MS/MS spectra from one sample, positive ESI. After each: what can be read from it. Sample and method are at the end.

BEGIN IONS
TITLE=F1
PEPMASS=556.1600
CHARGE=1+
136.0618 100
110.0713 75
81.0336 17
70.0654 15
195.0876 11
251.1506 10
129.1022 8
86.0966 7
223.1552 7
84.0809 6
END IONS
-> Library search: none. No formula scored well. Small ions: 136.0618 C5H6N5+, 110.0713 C5H8N3+, 86.0966 C5H12N+, 84.0809 C5H10N+, 81.0336 C5H5O+, 70.0654 C4H8N+. Possible markers: 136.0618 (protonated adenine), 110.0713 (histidine immonium). Elutes at 0.5 min.

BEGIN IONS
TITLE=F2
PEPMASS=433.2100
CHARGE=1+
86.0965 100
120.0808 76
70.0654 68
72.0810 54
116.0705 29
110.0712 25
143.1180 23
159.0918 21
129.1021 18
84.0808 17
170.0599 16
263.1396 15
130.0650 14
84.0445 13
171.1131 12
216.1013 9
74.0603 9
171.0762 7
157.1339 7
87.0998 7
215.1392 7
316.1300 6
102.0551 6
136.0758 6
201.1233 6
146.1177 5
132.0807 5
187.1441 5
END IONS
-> Tentatively CC(C)C(N)C(=O)NC(CCC(=O)O)C(=O)NC(Cc1c[nH]c2ccccc12)C(=O)O or a related isomer (C21H28N4O6, [M+H]+). Class: Polypeptides. Confidence 0.52. Elutes at 2.9 min.
Possible structures for C21H28N4O6 [M+H]+ (probability): CC(C)C(N)C(=O)NC(CCC(=O)O)C(=O)NC(Cc1c[nH]c2ccccc12)C(=O)O, p=0.33; CC(C)C(NC(=O)C(N)CCC(=O)O)C(=O)NC(Cc1c[nH]c2ccccc12)C(=O)O, p=0.07; something else, p=0.60
Peaks: 70.0654 = C4H8N+; 72.0810 = C4H10N+; 74.0603 = C3H8NO+; 84.0445 = C4H6NO+; 84.0808 = C5H10N+; 86.0965 = C5H12N+; 102.0551 = C4H8NO2+; 110.0712 = C5H8N3+; 116.0705 = C5H10NO2+; 120.0808 = C8H10N+; 130.0650 = C9H8N+; 132.0807 = C9H10N+; 136.0758 = C8H10NO+; 143.1180 = C7H15N2O+; 146.1177 = C7H16NO2+; 157.1339 = C8H17N2O+; 159.0918 = C10H11N2+; 170.0599 = C11H8NO+; 171.0762 = C7H11N2O3+; 171.1131 = C8H15N2O2+; 187.1441 = C9H19N2O2+; 201.1233 = C9H17N2O3+; 215.1392 = C10H19N2O3+; 216.1013 = C13H14NO2+; 263.1396 = C14H19N2O3+; 316.1300 = C16H18N3O4+

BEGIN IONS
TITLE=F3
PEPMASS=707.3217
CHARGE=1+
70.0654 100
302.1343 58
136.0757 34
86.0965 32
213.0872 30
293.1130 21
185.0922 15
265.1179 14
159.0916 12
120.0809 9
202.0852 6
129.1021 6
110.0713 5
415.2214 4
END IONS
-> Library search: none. No formula scored well. Small ions: 159.0916 C10H11N2+, 136.0757 C8H10NO+, 120.0809 C8H10N+, 110.0713 C5H8N3+, 86.0965 C5H12N+, 70.0654 C4H8N+. Possible markers: 136.0757 (tyrosine immonium), 86.0965 (leucine or isoleucine immonium), 70.0654 (proline immonium). Elutes at 2.9 min.

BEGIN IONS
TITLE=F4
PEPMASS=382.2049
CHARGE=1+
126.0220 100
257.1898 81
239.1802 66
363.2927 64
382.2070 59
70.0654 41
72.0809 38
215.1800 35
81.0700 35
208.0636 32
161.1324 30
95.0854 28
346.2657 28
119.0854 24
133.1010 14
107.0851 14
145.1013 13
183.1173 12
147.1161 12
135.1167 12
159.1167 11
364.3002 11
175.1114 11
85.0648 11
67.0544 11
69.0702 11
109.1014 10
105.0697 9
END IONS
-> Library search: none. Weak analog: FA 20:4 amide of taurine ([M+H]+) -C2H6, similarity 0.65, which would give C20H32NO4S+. Tentative formulas, best first: C20H32NO4S+, score 0.60. Top candidate: [M+H]+ of C20H31NO4S. If C20H32NO4S+: main product ions: 257.1898 C18H25O+, 239.1802 C18H23+, 215.1800 C16H23+, 208.0636 C7H14NO4S+, 183.1173 C14H15+, 175.1114 C12H15O+, 161.1324 C12H17+, 159.1167 C12H15+, 147.1161 C11H15+, 145.1013 C11H13+, 135.1167 C10H15+, 133.1010 C10H13+, 126.0220 C2H8NO3S+, 119.0854 C9H11+, 109.1014 C8H13+, 107.0851 C8H11+, 105.0697 C8H9+, 95.0854 C7H11+, 85.0648 C5H9O+, 81.0700 C6H9+, 72.0809 C4H10N+, 70.0654 C4H8N+, 69.0702 C5H9+, 67.0544 C5H7+. Elutes at 4.5 min.

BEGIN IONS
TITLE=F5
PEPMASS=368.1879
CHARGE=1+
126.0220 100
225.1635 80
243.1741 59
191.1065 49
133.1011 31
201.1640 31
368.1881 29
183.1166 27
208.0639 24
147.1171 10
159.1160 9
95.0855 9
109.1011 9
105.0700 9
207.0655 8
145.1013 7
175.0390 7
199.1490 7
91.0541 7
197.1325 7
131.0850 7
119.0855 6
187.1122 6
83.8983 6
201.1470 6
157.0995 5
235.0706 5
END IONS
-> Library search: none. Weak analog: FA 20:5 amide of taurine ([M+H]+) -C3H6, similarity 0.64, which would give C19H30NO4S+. Tentative formulas, best first: C19H30NO4S+, score 0.82. Top candidate: [M+H]+ of C19H29NO4S. If C19H30NO4S+: peaks explained: 243.1741 C17H23O+, 225.1635 C17H21+, 208.0639 C7H14NO4S+, 207.0655 C11H11O4+, 201.1640 C15H21+, 199.1490 C15H19+, 197.1325 C15H17+, 191.1065 C12H15O2+, 187.1122 C13H15O+, 183.1166 C14H15+, 175.0390 C10H7O3+, 159.1160 C12H15+, 147.1171 C11H15+, 145.1013 C11H13+, 133.1011 C10H13+, 131.0850 C10H11+, 126.0220 C2H8NO3S+, 119.0855 C9H11+, 109.1011 C8H13+, 105.0700 C8H9+, 95.0855 C7H11+, 91.0541 C7H7+. Elutes at 4.6 min.

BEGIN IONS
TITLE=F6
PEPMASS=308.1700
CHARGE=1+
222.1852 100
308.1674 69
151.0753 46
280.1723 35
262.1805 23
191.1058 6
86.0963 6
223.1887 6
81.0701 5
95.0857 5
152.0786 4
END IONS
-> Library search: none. No formula scored well. Small ions: 86.0963 C5H12N+, 81.0701 C6H9+. Elutes at 4.7 min.

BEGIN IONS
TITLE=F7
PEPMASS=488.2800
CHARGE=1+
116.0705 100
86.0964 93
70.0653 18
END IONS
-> Tentative composition C26H43NNaO4S+. This ion alone may not settle the call. Confidence 0.89. Elutes at 5.1 min.
Peaks: 70.0653 = C4H8N+; 86.0964 = C5H12N+; 116.0705 = C5H10NO2+

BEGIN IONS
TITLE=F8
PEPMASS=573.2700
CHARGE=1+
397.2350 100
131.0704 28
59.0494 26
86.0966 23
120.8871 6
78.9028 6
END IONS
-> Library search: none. No formula scored well. Small ions: 131.0704 C6H11O3+, 86.0966 C5H12N+, 59.0494 C3H7O+. Possible markers: 86.0966 (leucine or isoleucine immonium). Elutes at 5.2 min.

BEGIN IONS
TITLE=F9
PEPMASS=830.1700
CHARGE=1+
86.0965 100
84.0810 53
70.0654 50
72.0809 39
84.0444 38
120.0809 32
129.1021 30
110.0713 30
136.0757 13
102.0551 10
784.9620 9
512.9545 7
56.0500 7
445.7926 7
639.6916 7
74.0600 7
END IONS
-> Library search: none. No formula scored well. Small ions: 136.0757 C8H10NO+, 120.0809 C8H10N+, 110.0713 C5H8N3+, 102.0551 C4H8NO2+, 86.0965 C5H12N+, 84.0810 C5H10N+, 84.0444 C4H6NO+, 74.0600 C3H8NO+, 72.0809 C4H10N+, 70.0654 C4H8N+, 56.0500 C3H6N+. Possible markers: 120.0809 (phenylalanine immonium), 110.0713 (histidine immonium), 86.0965 (leucine or isoleucine immonium). Elutes at 5.6 min.

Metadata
Organism or sample type: Mus musculus
Mass spectrometer: Q Exactive
Method: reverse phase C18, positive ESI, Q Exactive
Material: jejunum
Extract: methanol-water (1:1)
Dataset: ABX 3D Mouse Plates 1-16
Keywords: 3DMouse
